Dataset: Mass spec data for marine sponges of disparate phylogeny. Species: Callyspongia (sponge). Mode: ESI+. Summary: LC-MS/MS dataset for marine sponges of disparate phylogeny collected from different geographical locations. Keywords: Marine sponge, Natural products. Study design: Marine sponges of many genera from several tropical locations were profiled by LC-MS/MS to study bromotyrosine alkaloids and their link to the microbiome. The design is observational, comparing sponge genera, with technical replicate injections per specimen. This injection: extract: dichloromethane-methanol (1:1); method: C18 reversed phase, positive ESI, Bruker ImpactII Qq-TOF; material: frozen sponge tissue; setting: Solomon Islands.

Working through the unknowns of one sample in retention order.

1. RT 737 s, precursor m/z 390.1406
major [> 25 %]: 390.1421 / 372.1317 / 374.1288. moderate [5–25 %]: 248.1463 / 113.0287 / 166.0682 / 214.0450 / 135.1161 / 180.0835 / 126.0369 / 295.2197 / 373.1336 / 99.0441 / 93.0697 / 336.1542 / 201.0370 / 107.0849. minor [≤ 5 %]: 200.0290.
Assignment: Mass differences fit H2O to 372.1317. Small ions: 135.1161 C10H15+, 107.0849 C8H11+, 99.0441 C5H7O2+, 93.0697 C7H9+. Formula: undetermined. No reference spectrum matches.

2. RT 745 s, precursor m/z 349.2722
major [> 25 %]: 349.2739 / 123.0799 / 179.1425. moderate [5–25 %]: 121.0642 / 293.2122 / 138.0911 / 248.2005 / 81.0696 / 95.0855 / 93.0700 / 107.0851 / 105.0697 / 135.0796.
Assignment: C22H37O3+; most likely C22H36O3 as [M+H]+. No structure assigned.
Peak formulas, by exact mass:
  81.0696 C6H9+
  93.0700 C7H9+
  95.0855 C7H11+
  105.0697 C8H9+
  107.0851 C8H11+
  121.0642 C8H9O+
  123.0799 C8H11O+
  135.0796 C9H11O+
  179.1425 C12H19O+
  349.2739 C22H37O3+ precursor
Candidates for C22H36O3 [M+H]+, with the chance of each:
  12,15-Epoxy-13,14-dimethyleicosa-10,12,14-trienoic acid, CCCCCc1oc(C=CCCCCCCCCC(=O)O)c(C)c1C 0.19
  none of these 0.81

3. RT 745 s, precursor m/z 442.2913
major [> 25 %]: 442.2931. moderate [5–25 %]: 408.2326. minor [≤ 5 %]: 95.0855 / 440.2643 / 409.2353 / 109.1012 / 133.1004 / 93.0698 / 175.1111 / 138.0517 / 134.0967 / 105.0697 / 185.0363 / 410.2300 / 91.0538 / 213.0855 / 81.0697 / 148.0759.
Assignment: Small ions: 134.0967 C9H12N+, 133.1004 C10H13+, 109.1012 C8H13+, 105.0697 C8H9+, 95.0855 C7H11+, 93.0698 C7H9+, 91.0538 C7H7+, 81.0697 C6H9+. Often a marker: 91.0538 (benzyl or tropylium); isomers are possible. Formula: undetermined. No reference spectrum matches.

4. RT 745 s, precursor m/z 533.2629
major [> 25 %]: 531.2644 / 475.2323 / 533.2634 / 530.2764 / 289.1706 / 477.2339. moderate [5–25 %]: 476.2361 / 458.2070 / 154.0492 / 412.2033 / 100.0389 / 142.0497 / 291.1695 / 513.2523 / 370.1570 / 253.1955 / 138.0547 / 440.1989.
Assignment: Small ions: 142.0497 C6H8NO3+, 138.0547 C7H8NO2+, 100.0389 C4H6NO2+. Formula: undetermined. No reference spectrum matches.

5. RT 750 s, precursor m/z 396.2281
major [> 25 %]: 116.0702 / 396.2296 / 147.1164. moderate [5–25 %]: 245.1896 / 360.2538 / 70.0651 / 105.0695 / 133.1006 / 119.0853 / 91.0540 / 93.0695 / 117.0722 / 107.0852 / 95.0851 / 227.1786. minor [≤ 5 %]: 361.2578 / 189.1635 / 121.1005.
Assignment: Tentative formulas, best first: C21H35NO4P+ 0.53. Assuming C21H35NO4P+: fragment formulas: 245.1896 C17H25O+, 227.1786 C17H23+, 189.1635 C14H21+, 147.1164 C11H15+, 133.1006 C10H13+, 121.1005 C9H13+, 119.0853 C9H11+, 107.0852 C8H11+, 105.0695 C8H9+, 95.0851 C7H11+, 93.0695 C7H9+, 91.0540 C7H7+, 70.0651 C4H8N+. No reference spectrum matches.

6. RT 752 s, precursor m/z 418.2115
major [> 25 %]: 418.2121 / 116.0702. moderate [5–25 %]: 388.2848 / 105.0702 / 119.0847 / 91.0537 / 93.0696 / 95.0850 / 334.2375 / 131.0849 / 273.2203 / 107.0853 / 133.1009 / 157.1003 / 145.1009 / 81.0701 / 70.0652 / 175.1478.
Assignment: Small ions: 157.1003 C12H13+, 145.1009 C11H13+, 133.1009 C10H13+, 131.0849 C10H11+, 119.0847 C9H11+, 116.0702 C5H10NO2+, 107.0853 C8H11+, 105.0702 C8H9+, 95.0850 C7H11+, 93.0696 C7H9+, 91.0537 C7H7+, 81.0701 C6H9+, 70.0652 C4H8N+. Often a marker: 91.0537 (benzyl or tropylium), 70.0652 (proline immonium); isomers are possible. Formula: undetermined. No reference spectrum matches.

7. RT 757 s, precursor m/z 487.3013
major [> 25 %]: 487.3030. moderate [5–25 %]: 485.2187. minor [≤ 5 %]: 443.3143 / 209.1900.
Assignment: Ion formula probably C27H44NaO6+. This scan alone may not settle the call.
Peak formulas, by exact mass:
  209.1900 C14H25O+
  443.3143 C26H44NaO4+ loss of CO2
  487.3030 C27H44NaO6+ precursor

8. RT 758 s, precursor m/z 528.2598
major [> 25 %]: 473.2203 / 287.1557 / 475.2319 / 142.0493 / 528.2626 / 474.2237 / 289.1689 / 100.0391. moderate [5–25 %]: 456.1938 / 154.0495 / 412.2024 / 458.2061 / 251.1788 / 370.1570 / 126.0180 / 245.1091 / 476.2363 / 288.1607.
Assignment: Small ions: 154.0495 C7H8NO3+, 142.0493 C6H8NO3+, 126.0180 C5H4NO3+, 100.0391 C4H6NO2+. Formula: undetermined. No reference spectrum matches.

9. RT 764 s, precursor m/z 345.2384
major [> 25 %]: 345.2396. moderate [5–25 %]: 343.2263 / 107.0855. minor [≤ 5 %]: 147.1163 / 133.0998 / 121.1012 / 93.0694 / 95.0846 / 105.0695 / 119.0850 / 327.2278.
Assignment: Ion formula probably C20H34NaO3+.
Peak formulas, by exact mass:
  93.0694 C7H9+
  95.0846 C7H11+
  105.0695 C8H9+
  107.0855 C8H11+
  119.0850 C9H11+
  121.1012 C9H13+
  133.0998 C10H13+
  147.1163 C11H15+
  327.2278 C20H32NaO2+ loss of H2O
  345.2396 C20H34NaO3+ precursor

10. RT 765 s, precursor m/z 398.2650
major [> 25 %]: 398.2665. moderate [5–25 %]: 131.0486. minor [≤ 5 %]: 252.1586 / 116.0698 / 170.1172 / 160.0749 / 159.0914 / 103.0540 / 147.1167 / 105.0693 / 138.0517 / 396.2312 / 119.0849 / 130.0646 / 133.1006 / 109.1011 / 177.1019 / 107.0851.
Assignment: C23H37NNaO3+; most likely C23H37NO3 as [M+Na]+. No structure assigned. This ion alone may not settle the call.
Peak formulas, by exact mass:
  103.0540 C8H7+
  105.0693 C8H9+
  107.0851 C8H11+
  109.1011 C8H13+
  116.0698 C5H10NO2+
  119.0849 C9H11+
  130.0646 C9H8N+
  131.0486 C9H7O+
  133.1006 C10H13+
  138.0517 C5H9NNaO2+
  147.1167 C11H15+
  160.0749 C10H10NO+
  170.1172 C9H16NO2+
  252.1586 C14H22NO3+
  398.2665 C23H37NNaO3+ precursor

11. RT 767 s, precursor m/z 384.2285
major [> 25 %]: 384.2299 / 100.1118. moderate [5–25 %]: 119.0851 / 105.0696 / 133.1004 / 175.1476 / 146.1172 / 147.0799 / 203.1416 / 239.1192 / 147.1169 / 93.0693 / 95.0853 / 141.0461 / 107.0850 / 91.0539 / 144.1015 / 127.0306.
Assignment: Small ions: 147.1169 C11H15+, 133.1004 C10H13+, 119.0851 C9H11+, 107.0850 C8H11+, 105.0696 C8H9+, 100.1118 C6H14N+, 95.0853 C7H11+, 93.0693 C7H9+, 91.0539 C7H7+. Often a marker: 91.0539 (benzyl or tropylium); isomers are possible. Tentative formulas, best first: C20H35NO4P+ 0.18. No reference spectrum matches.

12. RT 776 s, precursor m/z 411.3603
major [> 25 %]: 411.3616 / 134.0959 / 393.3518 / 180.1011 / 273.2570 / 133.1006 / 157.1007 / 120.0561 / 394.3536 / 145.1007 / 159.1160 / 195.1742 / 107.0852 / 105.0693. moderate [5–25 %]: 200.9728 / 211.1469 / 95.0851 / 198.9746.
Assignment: Mass differences fit H2O to 393.3518. Small ions: 159.1160 C12H15+, 157.1007 C12H13+, 145.1007 C11H13+, 134.0959 C9H12N+, 133.1006 C10H13+, 107.0852 C8H11+, 105.0693 C8H9+, 95.0851 C7H11+. Formula: undetermined. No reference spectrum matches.

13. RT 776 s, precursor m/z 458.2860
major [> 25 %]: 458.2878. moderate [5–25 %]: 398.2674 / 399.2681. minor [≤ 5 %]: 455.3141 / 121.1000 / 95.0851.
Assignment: C25H41NNaO5+; most likely C25H41NO5 as [M+Na]+. No structure assigned. This scan alone may not settle the call.
Peak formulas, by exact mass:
  95.0851 C7H11+
  121.1000 C9H13+
  458.2878 C25H41NNaO5+ precursor

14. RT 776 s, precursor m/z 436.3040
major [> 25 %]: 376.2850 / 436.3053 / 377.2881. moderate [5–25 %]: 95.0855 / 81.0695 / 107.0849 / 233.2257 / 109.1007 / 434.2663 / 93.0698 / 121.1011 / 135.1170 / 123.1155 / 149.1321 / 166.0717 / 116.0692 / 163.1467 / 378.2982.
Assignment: Ion formula probably C25H42NO5+.
Peak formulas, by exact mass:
  81.0695 C6H9+
  93.0698 C7H9+
  95.0855 C7H11+
  107.0849 C8H11+
  109.1007 C8H13+
  116.0692 C5H10NO2+
  121.1011 C9H13+
  123.1155 C9H15+
  135.1170 C10H15+
  149.1321 C11H17+
  163.1467 C12H19+
  233.2257 C17H29+
  376.2850 C23H38NO3+ loss of C2H4O2
  378.2982 C23H40NO3+ loss of C2H2O2
  436.3053 C25H42NO5+ precursor

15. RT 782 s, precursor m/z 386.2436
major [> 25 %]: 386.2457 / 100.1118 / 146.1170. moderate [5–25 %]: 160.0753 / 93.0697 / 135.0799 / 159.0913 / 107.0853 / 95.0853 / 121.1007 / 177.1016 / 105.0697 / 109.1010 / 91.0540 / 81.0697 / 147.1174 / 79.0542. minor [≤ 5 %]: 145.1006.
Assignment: Small ions: 159.0913 C10H11N2+, 145.1006 C11H13+, 121.1007 C9H13+, 109.1010 C8H13+, 107.0853 C8H11+, 105.0697 C8H9+, 100.1118 C6H14N+, 95.0853 C7H11+, 93.0697 C7H9+, 91.0540 C7H7+, 81.0697 C6H9+, 79.0542 C6H7+. Often a marker: 159.0913 (tryptophan immonium); isomers are possible. Formula: undetermined. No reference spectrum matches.

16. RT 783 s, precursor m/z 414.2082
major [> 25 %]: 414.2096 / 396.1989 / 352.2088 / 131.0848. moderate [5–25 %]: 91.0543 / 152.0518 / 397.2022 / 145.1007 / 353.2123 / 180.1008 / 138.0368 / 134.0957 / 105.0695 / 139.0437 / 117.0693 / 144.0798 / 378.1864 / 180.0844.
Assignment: Ion formula probably C24H32NO3S+.
Peak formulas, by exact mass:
  91.0543 C7H7+
  105.0695 C8H9+
  117.0693 C9H9+
  131.0848 C10H11+
  134.0957 C9H12N+
  138.0368 C7H8NS+
  139.0437 C7H9NS+•
  144.0798 C10H10N+
  145.1007 C11H13+
  152.0518 C8H10NS+
  180.0844 C10H14NS+
  180.1008 C10H14NO2+
  352.2088 C23H30NS+ loss of CH2O3
  378.1864 C24H28NOS+ loss of 2 H2O
  396.1989 C24H30NO2S+ loss of H2O
  414.2096 C24H32NO3S+ precursor

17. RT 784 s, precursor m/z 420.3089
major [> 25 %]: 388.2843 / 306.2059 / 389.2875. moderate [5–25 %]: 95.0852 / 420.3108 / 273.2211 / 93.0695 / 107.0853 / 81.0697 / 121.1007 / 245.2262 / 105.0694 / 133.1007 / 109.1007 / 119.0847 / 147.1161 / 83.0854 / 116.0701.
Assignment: C25H42NO4+; most likely C25H41NO4 as [M+H]+. No structure assigned.
Peak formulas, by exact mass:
  81.0697 C6H9+
  83.0854 C6H11+
  93.0695 C7H9+
  95.0852 C7H11+
  105.0694 C8H9+
  107.0853 C8H11+
  109.1007 C8H13+
  116.0701 C5H10NO2+
  119.0847 C9H11+
  121.1007 C9H13+
  133.1007 C10H13+
  147.1161 C11H15+
  245.2262 C18H29+
  273.2211 C19H29O+
  306.2059 C18H28NO3+
  388.2843 C24H38NO3+ loss of CH4O
  420.3108 C25H42NO4+ precursor

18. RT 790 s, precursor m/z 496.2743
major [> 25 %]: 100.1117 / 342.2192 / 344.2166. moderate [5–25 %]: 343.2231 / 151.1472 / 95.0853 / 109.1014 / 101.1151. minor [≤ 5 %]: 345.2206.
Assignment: Small ions: 151.1472 C11H19+, 109.1014 C8H13+, 100.1117 C6H14N+, 95.0853 C7H11+. Formula: undetermined. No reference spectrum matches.

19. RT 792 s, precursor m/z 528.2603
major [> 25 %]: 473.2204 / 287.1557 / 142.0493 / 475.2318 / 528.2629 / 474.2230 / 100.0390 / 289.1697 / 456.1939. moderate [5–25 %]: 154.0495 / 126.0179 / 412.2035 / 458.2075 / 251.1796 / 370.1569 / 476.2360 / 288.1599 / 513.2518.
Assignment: Small ions: 142.0493 C6H8NO3+, 126.0179 C5H4NO3+, 100.0390 C4H6NO2+. Formula: undetermined. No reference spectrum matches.

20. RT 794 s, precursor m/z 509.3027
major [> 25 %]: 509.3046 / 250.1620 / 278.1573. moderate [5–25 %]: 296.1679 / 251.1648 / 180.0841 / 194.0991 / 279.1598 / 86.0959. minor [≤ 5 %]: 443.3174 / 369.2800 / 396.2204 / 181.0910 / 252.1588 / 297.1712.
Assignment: Small ions: 86.0959 C5H12N+. Tentative formulas, best first: C27H45N2O5S+ 0.38. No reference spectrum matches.

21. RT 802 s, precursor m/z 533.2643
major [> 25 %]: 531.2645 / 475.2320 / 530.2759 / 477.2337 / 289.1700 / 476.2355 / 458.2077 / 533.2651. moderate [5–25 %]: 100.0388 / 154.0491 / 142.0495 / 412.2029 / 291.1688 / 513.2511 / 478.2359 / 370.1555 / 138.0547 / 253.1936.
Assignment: Small ions: 142.0495 C6H8NO3+, 100.0388 C4H6NO2+. Formula: undetermined. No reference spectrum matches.

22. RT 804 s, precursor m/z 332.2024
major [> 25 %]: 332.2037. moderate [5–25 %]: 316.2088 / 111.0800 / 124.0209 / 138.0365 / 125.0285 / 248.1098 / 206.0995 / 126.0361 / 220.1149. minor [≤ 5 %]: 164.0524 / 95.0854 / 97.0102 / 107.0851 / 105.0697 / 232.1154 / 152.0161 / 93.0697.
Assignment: Ion formula probably C20H30NOS+.
Peak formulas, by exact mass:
  93.0697 C7H9+
  95.0854 C7H11+
  97.0102 C5H5S+
  105.0697 C8H9+
  107.0851 C8H11+
  111.0800 C7H11O+
  124.0209 C6H6NS+
  125.0285 C6H7NS+•
  126.0361 C6H8NS+
  138.0365 C7H8NS+
  152.0161 C7H6NOS+
  164.0524 C9H10NS+
  206.0995 C12H16NS+
  220.1149 C13H18NS+
  232.1154 C14H18NS+
  248.1098 C14H18NOS+ loss of C6H12
  332.2037 C20H30NOS+ precursor

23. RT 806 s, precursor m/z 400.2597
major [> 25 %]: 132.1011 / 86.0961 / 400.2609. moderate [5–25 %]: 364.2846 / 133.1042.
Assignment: Small ions: 86.0961 C5H12N+. Often a marker: 86.0961 (leucine or isoleucine immonium); isomers are possible. Tentative formulas, best first: C21H39NO4P+ 0.87. Top candidate: [M+H]+ of C21H38NO4P. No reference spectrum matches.

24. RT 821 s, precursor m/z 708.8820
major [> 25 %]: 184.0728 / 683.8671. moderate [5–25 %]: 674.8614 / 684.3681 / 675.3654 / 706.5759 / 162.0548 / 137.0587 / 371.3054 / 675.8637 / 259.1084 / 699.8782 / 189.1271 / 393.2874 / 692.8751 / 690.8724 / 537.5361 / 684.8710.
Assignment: Tentative formulas, best first: C16H13BrF2KN2O20+ 0.08. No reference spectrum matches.

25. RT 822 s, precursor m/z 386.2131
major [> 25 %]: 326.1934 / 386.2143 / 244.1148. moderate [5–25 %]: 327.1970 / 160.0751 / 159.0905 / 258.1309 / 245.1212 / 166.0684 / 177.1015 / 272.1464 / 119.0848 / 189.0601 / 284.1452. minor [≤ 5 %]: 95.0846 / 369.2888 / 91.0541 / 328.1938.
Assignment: Mass differences fit C2H4O2 to 326.1934. Small ions: 159.0905 C10H11N2+, 119.0848 C9H11+. Formula: undetermined. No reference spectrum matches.
